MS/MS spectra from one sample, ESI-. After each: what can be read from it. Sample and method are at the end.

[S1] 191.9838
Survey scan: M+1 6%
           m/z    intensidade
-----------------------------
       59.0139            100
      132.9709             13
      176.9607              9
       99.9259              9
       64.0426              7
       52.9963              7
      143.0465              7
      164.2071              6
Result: Not annotated. Eluted at 9.1 min. Collision energy 40.

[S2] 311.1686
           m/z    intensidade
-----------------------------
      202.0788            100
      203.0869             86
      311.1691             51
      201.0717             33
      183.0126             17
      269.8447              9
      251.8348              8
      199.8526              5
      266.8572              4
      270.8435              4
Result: Tentative composition C17H27O3S-. Some main peaks are unassigned, so the spectrum may be mixed. The spectrum may be mixed. Eluted at 9.1 min. Collision energy 40.

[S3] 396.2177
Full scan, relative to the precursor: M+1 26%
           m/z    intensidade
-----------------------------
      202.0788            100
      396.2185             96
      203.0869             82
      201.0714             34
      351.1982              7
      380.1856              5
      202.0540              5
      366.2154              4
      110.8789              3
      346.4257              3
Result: Ranked ion formulas (unconfirmed): C16H34N3O6S- (79% of fragment height). Eluted at 9.0 min. Collision energy 40.

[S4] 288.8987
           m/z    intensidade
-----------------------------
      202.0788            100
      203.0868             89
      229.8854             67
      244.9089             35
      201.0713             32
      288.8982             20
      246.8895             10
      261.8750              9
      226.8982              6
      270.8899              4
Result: Neutral losses: C2H2O to 246.8895, CO2 to 244.9089. Eluted at 9.1 min. Collision energy 40.

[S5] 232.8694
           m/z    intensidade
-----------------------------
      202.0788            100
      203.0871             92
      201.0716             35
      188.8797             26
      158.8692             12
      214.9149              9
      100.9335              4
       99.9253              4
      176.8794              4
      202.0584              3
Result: Neutral losses: CO2 to 188.8797, C2H2O3 to 158.8692. Eluted at 9.1 min. Collision energy 40.

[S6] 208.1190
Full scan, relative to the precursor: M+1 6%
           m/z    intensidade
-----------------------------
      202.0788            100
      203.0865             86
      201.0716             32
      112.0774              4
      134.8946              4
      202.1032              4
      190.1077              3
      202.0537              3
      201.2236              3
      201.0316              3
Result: Tentative composition C8H18NO5-. Some main peaks are unassigned, so the spectrum may be mixed. Eluted at 9.1 min. Collision energy 40.

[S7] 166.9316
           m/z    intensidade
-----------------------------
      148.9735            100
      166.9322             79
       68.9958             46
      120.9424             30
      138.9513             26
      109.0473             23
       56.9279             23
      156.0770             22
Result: Likely inorganic or metal-containing ion. Eluted at 9.1 min. Collision energy 40.

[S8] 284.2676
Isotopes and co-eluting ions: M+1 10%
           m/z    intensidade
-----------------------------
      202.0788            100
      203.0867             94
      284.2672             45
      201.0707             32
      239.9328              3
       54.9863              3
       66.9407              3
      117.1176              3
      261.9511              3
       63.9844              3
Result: Composition C18H35O2-; not identified further. What was isolated is the M+1 isotope of that ion. Eluted at 9.1 min. Collision energy 40.

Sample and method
Mass spectrometer: Thermo Orbitrap Exploris 120
Preparation in this study: Colon (25 mg) homogenised in cold 80% methanol, dried, reconstituted; HILIC ( Premier ZHILIC) on Orbitrap Exploris 120, negative ESI, m/z 70-1050, pooled QC runs.
Run type: pooled QC
Run details: chromatography: HILIC; Premier ZHILIC column (2.1 × 100 mm, 1.7 μm); material: Colon
Data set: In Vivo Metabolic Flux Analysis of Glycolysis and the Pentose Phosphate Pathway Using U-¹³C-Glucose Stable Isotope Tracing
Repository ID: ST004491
